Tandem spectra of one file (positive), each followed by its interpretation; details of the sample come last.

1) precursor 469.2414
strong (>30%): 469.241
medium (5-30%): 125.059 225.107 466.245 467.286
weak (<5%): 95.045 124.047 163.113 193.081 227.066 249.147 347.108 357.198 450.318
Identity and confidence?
Ion formula C22H38NaO9+; adduct and structure open. A better scan would help confirm this. Elutes at 5.7 min.

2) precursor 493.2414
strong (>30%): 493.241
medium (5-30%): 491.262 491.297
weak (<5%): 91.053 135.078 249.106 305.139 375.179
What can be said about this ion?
Best ion formula, uncertain: C24H38NaO9+. Another ion of the same compound would help confirm this. Elutes at 5.9 min.

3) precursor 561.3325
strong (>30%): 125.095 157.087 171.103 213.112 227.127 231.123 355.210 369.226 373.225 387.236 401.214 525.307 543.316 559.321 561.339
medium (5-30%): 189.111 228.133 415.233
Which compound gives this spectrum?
Low-mass fragments fit 157.087 C8H13O3+. Elutes at 6.1 min.

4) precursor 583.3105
strong (>30%): 583.308 [C28H48NaO11+ (precursor)]
medium (5-30%): 211.093 [C9H16NaO4+] 395.207 409.218 [C20H34NaO7+] 423.200 [C20H32NaO8+] 581.330
weak (<5%): 137.058 [C6H10NaO2+] 171.103 [C9H15O3+] 197.076 213.112 [C11H17O4+] 227.128 [C12H19O4+] 228.132 396.203 410.224 424.199 437.214 [C21H34NaO8+] 558.019 580.343
Best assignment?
Best ion formula, uncertain: C28H48NaO11+. Elutes at 6.1 min.

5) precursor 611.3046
strong (>30%): 611.304 [C29H48NaO12+ (precursor)]
medium (5-30%): 211.095 [C9H16NaO4+] 423.199 424.204 437.214
weak (<5%): 125.095 [C8H13O+] 157.086 [C8H13O3+] 171.104 193.084 [C9H14NaO3+] 197.078 [C8H14NaO4+] 213.110 [C9H18NaO4+] 227.127 415.231 425.198 [C16H34NaO11+] 438.215 451.221 [C20H35O11+] 609.321 609.360
Identity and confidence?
Best ion formula, uncertain: C29H48NaO12+. Elutes at 6.2 min.

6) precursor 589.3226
strong (>30%): 125.096 [C8H13O+] 157.086 [C8H13O3+] 171.101 [C9H15O3+] 213.112 [C11H17O4+] 227.128 [C12H19O4+] 383.207 [C20H31O7+] 401.218 [C20H33O8+]
medium (5-30%): 97.102 [C7H13+] 153.091 [C9H13O2+] 189.113 [C9H17O4+] 228.130 245.139 [C12H21O5+] 384.208 397.222 [C21H33O7+] 402.224 415.232 [C21H35O8+] 553.299 [C29H45O10+ (2 H2O lost)] 571.311 [C29H47O11+ (H2O lost)]
What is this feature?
Best ion formula, uncertain: C29H49O12+. Elutes at 6.2 min.

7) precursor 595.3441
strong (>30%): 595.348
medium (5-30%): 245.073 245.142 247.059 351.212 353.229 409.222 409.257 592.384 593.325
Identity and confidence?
Ion formula C30H52NaO10+; adduct and structure open. A better scan would help confirm this. Elutes at 6.2 min.

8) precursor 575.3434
strong (>30%): 125.096 [C8H13O+] 171.102 [C9H15O3+] 189.112 [C9H17O4+] 227.128 [C12H19O4+] 245.139 [C12H21O5+] 369.227 [C20H33O6+] 387.238 [C20H35O7+]
medium (5-30%): 97.102 [C7H13+] 143.107 [C8H15O2+] 153.091 [C9H13O2+] 172.105 228.131 370.230 388.240 397.223 [C21H33O7+] 415.233 [C21H35O8+] 539.323 [C29H47O9+ (2 H2O lost)] 557.330 [C29H49O10+ (H2O lost)]
Annotation?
Best ion formula, uncertain: C29H51O11+. Elutes at 6.3 min.

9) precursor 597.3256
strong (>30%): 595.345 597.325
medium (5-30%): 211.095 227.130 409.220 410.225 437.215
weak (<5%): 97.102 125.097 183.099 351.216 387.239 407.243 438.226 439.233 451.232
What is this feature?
Ion formula C29H50NaO11+; adduct and structure open. Elutes at 6.3 min.

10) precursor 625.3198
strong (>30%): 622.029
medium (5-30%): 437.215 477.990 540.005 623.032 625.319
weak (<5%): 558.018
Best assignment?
Best ion formula, uncertain: C30H50NaO12+. A better scan would help confirm this. Much of the strong signal is not assigned to this ion. Elutes at 6.4 min.

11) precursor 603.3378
strong (>30%): 125.096 [C8H13O+] 171.102 [C9H15O3+] 227.128 [C12H19O4+] 397.222 [C21H33O7+] 415.233 [C21H35O8+]
medium (5-30%): 97.101 [C7H13+] 153.091 [C9H13O2+] 172.106 189.112 [C9H17O4+] 228.131 245.139 [C12H21O5+] 379.213 [C21H31O6+] 398.225 416.236 549.305 [C30H45O9+ (3 H2O lost)] 567.318 [C30H47O10+ (2 H2O lost)] 585.329 [C30H49O11+ (H2O lost)] 586.333
What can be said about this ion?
Best ion formula, uncertain: C30H51O12+. Elutes at 6.4 min.

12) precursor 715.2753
strong (>30%): 177.055 [C10H9O3+]
medium (5-30%): 137.060 [C8H9O2+] 145.029 [C9H5O2+] 151.076 [C9H11O2+] 178.057 203.107 [C13H15O2+] 247.060 [C13H11O5+]
weak (<5%): 163.076 [C10H11O2+] 189.090 [C12H13O2+] 353.101 [C20H17O6+]
Identity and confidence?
Best ion formula, uncertain: C40H43O12+. Class: Dibenzylbutane lignans. Estimated probability 0.88. Elutes at 6.4 min.

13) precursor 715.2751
strong (>30%): 137.059 [C8H9O2+] 177.055 [C10H9O3+]
medium (5-30%): 145.031 151.074 [C9H11O2+] 175.072 178.058 189.091 [C12H13O2+] 203.104 205.048 [C11H9O4+] 247.061 [C13H11O5+] 327.156 353.107 [C13H21O11+] 713.388
weak (<5%): 167.102 173.118 [C9H17O3+] 221.116 [C13H17O3+] 226.948 295.145
What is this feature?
Ion C40H43O12+, likely [M+H]+ of C40H42O12; structure open. Class: Dibenzylbutane lignans. Estimated probability 0.85. Elutes at 6.5 min.
Candidates for C40H42O12 [M+H]+, with the chance of each: COc1cc(C=CC(=O)OCC(Cc2ccc(O)c(OC)c2)C(COC(=O)C=Cc2ccc(O)c(OC)c2)Cc2ccc(O)c(OC)c2)ccc1O: 30% | COc1ccc(C=CC(=O)OCC(Cc2ccc(O)c(OC)c2)C(COC(=O)C=Cc2ccc(O)c(OC)c2)Cc2ccc(O)c(OC)c2)cc1O: 5% | COc1ccc(CC(COC(=O)C=Cc2ccc(O)c(OC)c2)C(COC(=O)C=Cc2ccc(O)c(OC)c2)Cc2ccc(O)c(OC)c2)cc1O (in silico): 3% | not listed: 62%

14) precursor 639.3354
strong (>30%): 639.334 [C31H52NaO12+ (precursor)]
medium (5-30%): 95.085 [C7H11+] 171.102 [C9H15O3+] 211.093 [C9H16NaO4+] 227.126 337.106 437.210 451.231 452.230 637.341 637.392
What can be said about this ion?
Best ion formula, uncertain: C31H52NaO12+. Elutes at 6.6 min.

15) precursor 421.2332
strong (>30%): 146.982 [C2H5NaO4P+] 321.145 [C12H27NaO6P+] 419.182 421.232 [C18H39NaO7P+ (precursor)]
medium (5-30%): 141.089 [C6H14NaO2+] 203.045 [C6H13NaO4P+] 221.054 [C6H15NaO5P+] 285.107 319.197 351.187
weak (<5%): 222.058 322.152
Identity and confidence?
Ion formula C18H39NaO7P+; adduct and structure open. Class: Organic phosphoric acids and derivatives. A better scan would help confirm this. Estimated probability 0.97. Elutes at 7.4 min.

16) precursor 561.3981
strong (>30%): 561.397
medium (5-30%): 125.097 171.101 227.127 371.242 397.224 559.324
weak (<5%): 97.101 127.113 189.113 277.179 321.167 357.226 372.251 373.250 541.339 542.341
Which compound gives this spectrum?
Tentative formulas, best first: C30H57O9+ (score 0.26, explains 66%); C28H58NaO9+ (score 0.16, explains 66%). Low-mass fragments fit 127.113 C8H15O+, 97.101 C7H13+. Elutes at 7.5 min.

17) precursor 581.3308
strong (>30%): 393.225 581.330 [C29H50NaO10+ (precursor)]
medium (5-30%): 211.093 [C9H16NaO4+] 371.242 394.228 437.214 [C21H34NaO8+] 579.313
weak (<5%): 125.094 [C6H14NaO+] 127.110 171.101 [C9H15O3+] 189.112 [C9H17O4+] 227.128 [C12H19O4+] 249.115 301.140 [C16H22NaO4+] 302.147 391.210 [C20H32NaO6+] 395.233 438.215
What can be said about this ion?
Best ion formula, uncertain: C29H50NaO10+. Elutes at 7.5 min.

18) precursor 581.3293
strong (>30%): 581.330 [C29H50NaO10+ (precursor)]
medium (5-30%): 211.097 [C11H15O4+] 227.128 [C12H19O4+] 371.243 393.224 437.210 579.347
weak (<5%): 95.086 [C7H11+] 107.087 [C8H11+] 127.112 [C8H15O+] 171.101 [C9H15O3+] 189.115 193.082 [C9H14NaO3+] 228.130 385.180 394.231 438.218 578.343
Identity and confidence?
Best ion formula, uncertain: C29H50NaO10+. Elutes at 7.6 min.

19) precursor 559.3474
strong (>30%): 125.096 [C8H13O+] 171.102 [C9H15O3+] 189.111 [C9H17O4+] 227.128 [C12H19O4+] 371.245 [C20H35O6+] 397.222 [C21H33O7+] 415.234 [C21H35O8+]
medium (5-30%): 97.103 126.100 127.112 [C8H15O+] 153.091 [C9H13O2+] 228.133 245.137 [C12H21O5+] 353.231 [C20H33O5+] 372.246 417.239 541.337 [C29H49O9+ (H2O lost)] 557.331
Which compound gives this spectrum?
Best ion formula, uncertain: C29H51O10+. Elutes at 7.6 min.

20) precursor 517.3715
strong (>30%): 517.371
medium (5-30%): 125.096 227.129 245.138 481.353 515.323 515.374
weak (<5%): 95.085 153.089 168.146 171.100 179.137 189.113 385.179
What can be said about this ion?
Neutral losses: 2 H2O to 481.353. Low-mass fragments fit 95.085 C7H11+. Elutes at 7.6 min.

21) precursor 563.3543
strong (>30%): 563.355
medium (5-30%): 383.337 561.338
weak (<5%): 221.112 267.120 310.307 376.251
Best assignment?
Best ion formula, uncertain: C30H52NaO8+. A better scan would help confirm this. Elutes at 8.0 min.

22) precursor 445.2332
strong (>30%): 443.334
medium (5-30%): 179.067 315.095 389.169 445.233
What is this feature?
Best ion formula, uncertain: C20H39NaO7P+. Much of the strong signal is not assigned to this ion. Elutes at 8.1 min.

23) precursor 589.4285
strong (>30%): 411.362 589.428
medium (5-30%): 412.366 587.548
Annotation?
Tentative formulas, best first: C30H62NaO9+ (score 0.10, explains 63%). Elutes at 8.5 min.

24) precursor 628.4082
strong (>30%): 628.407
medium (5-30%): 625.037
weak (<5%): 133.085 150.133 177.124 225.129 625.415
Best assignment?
Best ion formula, uncertain: C30H62NO10S+. A better scan would help confirm this. Elutes at 8.9 min.

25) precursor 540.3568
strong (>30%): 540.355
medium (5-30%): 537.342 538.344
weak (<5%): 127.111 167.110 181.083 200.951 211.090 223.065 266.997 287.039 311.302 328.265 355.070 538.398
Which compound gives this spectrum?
Best ion formula, uncertain: C26H54NO8S+. A better scan would help confirm this. Elutes at 9.0 min.

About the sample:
Sample origin: Homo sapiens
Instrument: maXis
Preparation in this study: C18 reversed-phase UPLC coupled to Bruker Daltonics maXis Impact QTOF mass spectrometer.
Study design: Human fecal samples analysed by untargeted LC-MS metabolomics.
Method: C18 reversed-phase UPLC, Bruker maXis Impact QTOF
Material: feces
Study: ONR - Human- QTOF
Accession: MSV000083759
